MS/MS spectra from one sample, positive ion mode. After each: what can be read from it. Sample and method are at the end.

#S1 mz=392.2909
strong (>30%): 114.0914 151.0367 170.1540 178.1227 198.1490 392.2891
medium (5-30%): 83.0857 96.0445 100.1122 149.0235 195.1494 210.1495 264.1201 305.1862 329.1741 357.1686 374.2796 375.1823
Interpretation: Best ion formula, uncertain: C22H38N3O3+. Confidence 0.72. Observed at 6.8 min.
Peak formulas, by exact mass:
392.2891: C22H38N3O3+ (precursor)
374.2796: C22H36N3O2+ loss of H2O
305.1862: C17H25N2O3+ loss of C5H13N
210.1495: C12H20NO2+ loss of C10H18N2O
198.1490: C11H20NO2+ loss of C11H18N2O
195.1494: C11H19N2O+ loss of C11H19NO2
178.1227: C11H16NO+
170.1540: C10H20NO+
149.0235: C8H5O3+
114.0914: C6H12NO+
100.1122: C6H14N+
96.0445: C5H6NO+
83.0857: C6H11+

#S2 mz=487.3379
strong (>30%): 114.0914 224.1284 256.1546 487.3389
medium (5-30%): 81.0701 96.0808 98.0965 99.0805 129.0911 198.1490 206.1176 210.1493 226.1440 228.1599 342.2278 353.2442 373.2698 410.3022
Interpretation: Candidate ion formulas, none certain: C25H47N2O7+ 0.72. If C25H47N2O7+: fragments: 373.2698 C19H37N2O5+, 353.2442 C19H33N2O4+, 342.2278 C18H32NO5+, 256.1546 C13H22NO4+, 228.1599 C12H22NO3+, 226.1440 C12H20NO3+, 224.1284 C12H18NO3+, 210.1493 C12H20NO2+, 206.1176 C12H16NO2+, 198.1490 C11H20NO2+, 129.0911 C7H13O2+, 114.0914 C6H12NO+, 99.0805 C6H11O+, 98.0965 C6H12N+, 96.0808 C6H10N+, 81.0701 C6H9+. Observed at 7.0 min.

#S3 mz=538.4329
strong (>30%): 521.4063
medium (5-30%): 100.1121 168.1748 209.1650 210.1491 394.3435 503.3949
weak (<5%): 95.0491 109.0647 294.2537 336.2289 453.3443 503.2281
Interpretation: Best ion formula, uncertain: C29H56N5O4+. Confidence 0.57. Observed at 7.1 min.
Peak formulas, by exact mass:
521.4063: C29H53N4O4+ loss of NH3
503.3949: C29H51N4O3+ loss of H2O + NH3
394.3435: C23H44N3O2+ loss of C6H12N2O2
294.2537: C17H32N3O+
210.1491: C12H20NO2+
209.1650: C12H21N2O+
168.1748: C11H22N+
100.1121: C6H14N+

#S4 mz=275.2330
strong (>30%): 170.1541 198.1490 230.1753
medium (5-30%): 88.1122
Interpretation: Best ion formula, uncertain: C14H31N2O3+. Confidence 0.82. Observed at 7.2 min.
Ranked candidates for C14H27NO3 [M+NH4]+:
7-(heptylamino)-7-oxoheptanoic acid, CCCCCCCNC(=O)CCCCCC(=O)O (0.42)
8-(hexylamino)-8-oxooctanoic acid, CCCCCCNC(=O)CCCCCCC(=O)O (0.07)
not listed (0.51)
Peak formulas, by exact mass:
230.1753: C12H24NO3+ loss of C2H7N
198.1490: C11H20NO2+ loss of C3H11NO
170.1541: C10H20NO+ loss of C4H11NO2
88.1122: C5H14N+ loss of C9H17NO3

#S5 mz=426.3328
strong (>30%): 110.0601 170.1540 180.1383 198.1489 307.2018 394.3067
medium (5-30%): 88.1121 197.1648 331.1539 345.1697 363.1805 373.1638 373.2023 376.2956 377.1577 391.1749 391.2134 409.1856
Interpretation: Candidate ion formulas, none certain: C23H44N3O4+ 0.48. Mass differences fit CH4O to 394.3067. Low-mass fragments fit 170.1540 C10H20NO+, 110.0601 C6H8NO+, 88.1121 C5H14N+. Observed at 7.4 min.

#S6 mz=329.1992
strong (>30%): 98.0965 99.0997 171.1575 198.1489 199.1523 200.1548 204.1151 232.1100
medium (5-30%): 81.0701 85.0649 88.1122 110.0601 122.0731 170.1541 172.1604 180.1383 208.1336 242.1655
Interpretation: Low-mass fragments fit 170.1541 C10H20NO+, 110.0601 C6H8NO+, 98.0965 C6H12N+, 88.1122 C5H14N+, 85.0649 C5H9O+, 81.0701 C6H9+. Observed at 7.4 min.

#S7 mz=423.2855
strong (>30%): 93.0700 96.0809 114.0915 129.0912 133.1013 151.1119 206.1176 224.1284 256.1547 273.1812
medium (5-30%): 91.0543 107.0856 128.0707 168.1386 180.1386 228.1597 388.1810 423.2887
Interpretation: Best ion formula, uncertain: C23H39N2O5+. Confidence 0.65. Observed at 7.5 min.
Peak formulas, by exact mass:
423.2887: C23H39N2O5+ (precursor)
273.1812: C13H25N2O4+ loss of C10H14O
256.1547: C13H22NO4+ loss of C10H17NO
228.1597: C12H22NO3+ loss of C11H17NO2
224.1284: C12H18NO3+ loss of C11H21NO2
206.1176: C12H16NO2+
180.1386: C11H18NO+
168.1386: C10H18NO+
151.1119: C10H15O+
133.1013: C10H13+
129.0912: C7H13O2+
128.0707: C6H10NO2+
114.0915: C6H12NO+
107.0856: C8H11+
96.0809: C6H10N+
93.0700: C7H9+
91.0543: C7H7+

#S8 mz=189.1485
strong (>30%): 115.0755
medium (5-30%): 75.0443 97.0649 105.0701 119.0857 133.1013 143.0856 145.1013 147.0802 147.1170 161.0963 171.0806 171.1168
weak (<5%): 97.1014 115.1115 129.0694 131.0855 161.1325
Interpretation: Likely formula C10H20O3 ([M+H]+, ion C10H21O3+). A better scan would help confirm this. Confidence 0.86. Observed at 7.6 min.
Peak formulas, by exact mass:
119.0857: C9H11+ loss of CH10O3
115.0755: C6H11O2+ loss of C4H10O
105.0701: C8H9+ loss of C2H12O3
97.0649: C6H9O+ loss of C4H12O2
75.0443: C3H7O2+ loss of C7H14O

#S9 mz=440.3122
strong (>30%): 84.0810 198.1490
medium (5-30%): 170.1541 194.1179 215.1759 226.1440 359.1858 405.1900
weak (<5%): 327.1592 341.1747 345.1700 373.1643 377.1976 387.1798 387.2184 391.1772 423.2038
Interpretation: Candidate ion formulas, none certain: C23H42N3O5+ 0.52. If right, neutral C23H41N3O5, [M+H]+. If C23H42N3O5+: assigned ions: 226.1440 C12H20NO3+, 215.1759 C11H23N2O2+, 198.1490 C11H20NO2+, 194.1179 C11H16NO2+, 170.1541 C10H20NO+, 84.0810 C5H10N+. Observed at 7.7 min.

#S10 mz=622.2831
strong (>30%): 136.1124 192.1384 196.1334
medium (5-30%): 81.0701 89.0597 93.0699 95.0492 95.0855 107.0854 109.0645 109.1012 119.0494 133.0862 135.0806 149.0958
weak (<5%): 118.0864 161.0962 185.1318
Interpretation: Candidate ion formulas, none certain: C24H49NO15P+ 0.23. Low-mass fragments fit 149.0958 C10H13O+, 136.1124 C9H14N+, 135.0806 C9H11O+, 133.0862 C6H13O3+, 109.1012 C8H13+, 109.0645 C7H9O+, 107.0854 C8H11+, 95.0855 C7H11+, 95.0492 C6H7O+, 93.0699 C7H9+, 89.0597 C4H9O2+, 81.0701 C6H9+. Observed at 7.9 min.

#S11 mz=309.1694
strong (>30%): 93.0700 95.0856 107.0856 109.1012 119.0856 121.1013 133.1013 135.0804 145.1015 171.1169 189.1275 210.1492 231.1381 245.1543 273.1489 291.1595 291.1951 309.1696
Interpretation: Ion formula C17H25O5+; adduct and structure open. Confidence 0.99. Observed at 8.0 min.
Peak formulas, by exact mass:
309.1696: C17H25O5+ (precursor)
291.1595: C17H23O4+ loss of H2O
273.1489: C17H21O3+ loss of 2 H2O
245.1543: C16H21O2+ loss of CH2O2 + H2O
231.1381: C15H19O2+ loss of C2H6O3
189.1275: C13H17O+ loss of C4H8O4
171.1169: C13H15+ loss of C4H10O5
145.1015: C11H13+ loss of C6H12O5
135.0804: C9H11O+ loss of C8H14O4
133.1013: C10H13+ loss of C7H12O5
121.1013: C9H13+ loss of C8H12O5
119.0856: C9H11+ loss of C8H14O5
109.1012: C8H13+
107.0856: C8H11+
95.0856: C7H11+
93.0700: C7H9+

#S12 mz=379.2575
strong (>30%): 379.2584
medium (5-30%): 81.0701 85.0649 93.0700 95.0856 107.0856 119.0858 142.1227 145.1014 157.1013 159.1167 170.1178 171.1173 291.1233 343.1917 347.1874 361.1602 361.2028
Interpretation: Best ion formula, uncertain: C19H36N2NaO4+. This ion alone may not settle the call. Confidence 0.76. Observed at 8.1 min.
Peak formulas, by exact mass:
379.2584: C19H36N2NaO4+ (precursor)
171.1173: C13H15+
170.1178: C9H16NO2+
159.1167: C12H15+
157.1013: C12H13+
145.1014: C11H13+
142.1227: C8H16NO+
119.0858: C9H11+
107.0856: C8H11+
95.0856: C7H11+
93.0700: C7H9+
85.0649: C5H9O+
81.0701: C6H9+

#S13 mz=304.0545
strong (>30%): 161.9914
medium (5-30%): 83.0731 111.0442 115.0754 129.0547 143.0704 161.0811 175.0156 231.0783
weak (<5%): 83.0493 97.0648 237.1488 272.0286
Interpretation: Low-mass fragments fit 129.0547 C6H9O3+, 111.0442 C6H7O2+. Observed at 8.2 min.

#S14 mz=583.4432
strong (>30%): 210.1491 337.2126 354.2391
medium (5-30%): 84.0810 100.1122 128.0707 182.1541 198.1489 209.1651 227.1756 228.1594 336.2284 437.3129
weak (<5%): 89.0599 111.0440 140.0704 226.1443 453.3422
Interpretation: Candidate ion formulas, none certain: C31H59N4O6+ 0.57. If C31H59N4O6+: assigned ions: 437.3129 C23H41N4O4+, 354.2391 C18H32N3O4+, 337.2126 C18H29N2O4+, 336.2284 C18H30N3O3+, 228.1594 C12H22NO3+, 227.1756 C12H23N2O2+, 226.1443 C12H20NO3+, 210.1491 C12H20NO2+, 209.1651 C12H21N2O+, 198.1489 C11H20NO2+, 182.1541 C11H20NO+, 128.0707 C6H10NO2+, 111.0440 C6H7O2+, 100.1122 C6H14N+, 84.0810 C5H10N+. Observed at 8.2 min.

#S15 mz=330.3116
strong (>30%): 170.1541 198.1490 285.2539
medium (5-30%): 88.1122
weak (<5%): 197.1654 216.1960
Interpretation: Candidate ion formulas, none certain: C18H40N3O2+ 0.09. Mass differences fit C2H7N to 285.2539. Low-mass fragments fit 170.1541 C10H20NO+, 88.1122 C5H14N+. Observed at 8.3 min.

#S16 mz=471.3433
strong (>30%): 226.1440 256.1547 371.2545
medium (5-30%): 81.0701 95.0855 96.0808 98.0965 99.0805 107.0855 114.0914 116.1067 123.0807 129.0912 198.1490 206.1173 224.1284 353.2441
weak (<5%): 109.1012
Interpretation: Likely formula C25H46N2O6 ([M+H]+, ion C25H47N2O6+). Confidence 0.83. Observed at 8.4 min.
Peak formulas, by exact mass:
371.2545: C19H35N2O5+ loss of C6H12O
353.2441: C19H33N2O4+ loss of C6H14O2
256.1547: C13H22NO4+
226.1440: C12H20NO3+
224.1284: C12H18NO3+
206.1173: C12H16NO2+
198.1490: C11H20NO2+
129.0912: C7H13O2+
123.0807: C8H11O+
116.1067: C6H14NO+
114.0914: C6H12NO+
109.1012: C8H13+
107.0855: C8H11+
99.0805: C6H11O+
98.0965: C6H12N+
96.0808: C6H10N+
95.0855: C7H11+
81.0701: C6H9+

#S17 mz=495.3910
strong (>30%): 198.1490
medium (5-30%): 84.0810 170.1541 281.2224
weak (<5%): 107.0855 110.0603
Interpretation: Likely formula C27H50N4O4 ([M+H]+, ion C27H51N4O4+). A better scan would help confirm this. Confidence 0.74. Observed at 8.5 min.
Peak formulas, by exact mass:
281.2224: C16H29N2O2+
198.1490: C11H20NO2+
170.1541: C10H20NO+
84.0810: C5H10N+

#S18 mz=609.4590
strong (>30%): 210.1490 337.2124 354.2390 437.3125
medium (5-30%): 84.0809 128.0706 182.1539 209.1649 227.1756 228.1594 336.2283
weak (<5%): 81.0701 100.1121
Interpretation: Candidate ion formulas, none certain: C33H61N4O6+ 0.42. Low-mass fragments fit 128.0706 C6H10NO2+, 84.0809 C5H10N+. Observed at 8.6 min.

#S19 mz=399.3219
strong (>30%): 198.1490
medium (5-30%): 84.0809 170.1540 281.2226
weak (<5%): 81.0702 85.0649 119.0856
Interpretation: Best ion formula, uncertain: C22H43N2O4+. Confidence 0.54. Observed at 8.6 min.
Peak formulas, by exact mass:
281.2226: C16H29N2O2+ loss of C6H14O2
198.1490: C11H20NO2+
170.1540: C10H20NO+
85.0649: C5H9O+
84.0809: C5H10N+

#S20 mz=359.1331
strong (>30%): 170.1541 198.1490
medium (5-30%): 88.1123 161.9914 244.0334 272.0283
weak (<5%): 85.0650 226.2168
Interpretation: Low-mass fragments fit 88.1123 C5H14N+. Observed at 8.8 min.

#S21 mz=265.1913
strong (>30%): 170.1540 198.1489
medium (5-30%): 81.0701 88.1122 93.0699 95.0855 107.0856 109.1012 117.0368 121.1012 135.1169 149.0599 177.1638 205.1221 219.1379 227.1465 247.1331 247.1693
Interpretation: Best ion formula, uncertain: C15H25N2O2+. Confidence 0.88. Observed at 8.8 min.
Peak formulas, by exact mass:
219.1379: C14H19O2+ loss of CH6N2
205.1221: C13H17O2+ loss of C2H8N2
198.1489: C11H20NO2+ loss of C4H5N
177.1638: C13H21+ loss of C2H4N2O2
170.1540: C10H20NO+ loss of C5H5NO
149.0599: C9H9O2+ loss of C6H16N2
135.1169: C10H15+ loss of C5H10N2O2
121.1012: C9H13+ loss of C6H12N2O2
109.1012: C8H13+ loss of C7H12N2O2
107.0856: C8H11+ loss of C7H14N2O2
95.0855: C7H11+ loss of C8H14N2O2
93.0699: C7H9+ loss of C8H16N2O2
88.1122: C5H14N+ loss of C10H11NO2
81.0701: C6H9+ loss of C9H16N2O2

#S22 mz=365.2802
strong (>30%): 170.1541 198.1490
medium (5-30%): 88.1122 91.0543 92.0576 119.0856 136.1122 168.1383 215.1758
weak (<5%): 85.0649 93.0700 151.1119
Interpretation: Likely formula C21H36N2O3 ([M+H]+, ion C21H37N2O3+). Confidence 0.83. Observed at 9.0 min.
Peak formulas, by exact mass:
215.1758: C11H23N2O2+ loss of C10H14O
198.1490: C11H20NO2+ loss of C10H17NO
170.1541: C10H20NO+ loss of C11H17NO2
168.1383: C10H18NO+ loss of C11H19NO2
151.1119: C10H15O+
136.1122: C9H14N+
119.0856: C9H11+
93.0700: C7H9+
91.0543: C7H7+
88.1122: C5H14N+
85.0649: C5H9O+

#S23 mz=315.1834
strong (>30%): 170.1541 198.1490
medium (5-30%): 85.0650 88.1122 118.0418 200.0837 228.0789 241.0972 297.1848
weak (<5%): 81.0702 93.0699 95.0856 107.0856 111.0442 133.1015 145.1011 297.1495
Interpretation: Low-mass fragments fit 170.1541 C10H20NO+, 88.1122 C5H14N+, 85.0650 C5H9O+. Observed at 9.1 min.

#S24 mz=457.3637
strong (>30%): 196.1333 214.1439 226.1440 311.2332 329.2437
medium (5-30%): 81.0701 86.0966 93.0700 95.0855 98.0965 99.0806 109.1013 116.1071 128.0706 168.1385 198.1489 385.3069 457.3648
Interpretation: Best ion formula, uncertain: C25H49N2O5+. Confidence 0.79. Observed at 9.1 min.
Peak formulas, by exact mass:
457.3648: C25H49N2O5+ (precursor)
385.3069: C21H41N2O4+ loss of C4H8O
329.2437: C17H33N2O4+ loss of C8H16O
311.2332: C17H31N2O3+ loss of C8H18O2
226.1440: C12H20NO3+
214.1439: C11H20NO3+
198.1489: C11H20NO2+
196.1333: C11H18NO2+
168.1385: C10H18NO+
128.0706: C6H10NO2+
116.1071: C6H14NO+
109.1013: C8H13+
99.0806: C6H11O+
98.0965: C6H12N+
95.0855: C7H11+
93.0700: C7H9+
86.0966: C5H12N+
81.0701: C6H9+

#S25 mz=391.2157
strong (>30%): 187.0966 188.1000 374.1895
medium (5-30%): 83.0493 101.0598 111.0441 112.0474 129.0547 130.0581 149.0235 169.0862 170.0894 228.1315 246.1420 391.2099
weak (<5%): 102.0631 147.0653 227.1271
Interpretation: Ion formula C18H32NO8+; adduct and structure open. The selected precursor is its M+1 isotope peak. Observed at 9.1 min.

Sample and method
Source given for the study: environmental samples
Mass spectrometer: Q Exactive
Study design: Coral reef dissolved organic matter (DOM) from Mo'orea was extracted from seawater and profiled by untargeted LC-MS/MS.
Method: Q Exactive LC-MS/MS, PPL extract
Material: seawater DOM (PPL extract)
Setting: coral reef, Mo'orea
Dataset: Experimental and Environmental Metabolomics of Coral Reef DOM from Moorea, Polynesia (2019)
